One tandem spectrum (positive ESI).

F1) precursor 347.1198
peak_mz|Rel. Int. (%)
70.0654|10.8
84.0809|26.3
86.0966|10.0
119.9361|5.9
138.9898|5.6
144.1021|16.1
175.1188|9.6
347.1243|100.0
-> Small ions: 144.1021 C7H14NO2+, 86.0966 C5H12N+, 84.0809 C5H10N+, 70.0654 C4H8N+. Possible markers: 86.0966 (leucine or isoleucine immonium), 84.0809 (lysine or pipecolate immonium), 70.0654 (proline immonium). Tentative formulas, best first: C12H19N4O8+ (score 0.41, explains 90%). It comes off at 0.7 min.

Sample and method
Organism or sample type: Pseudomonas psychrophila
Mass spectrometer: Q Exactive
Preparation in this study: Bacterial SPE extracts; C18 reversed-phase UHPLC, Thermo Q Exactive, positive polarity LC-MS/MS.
Run details: method: C18 RP, positive, Q Exactive
Dataset: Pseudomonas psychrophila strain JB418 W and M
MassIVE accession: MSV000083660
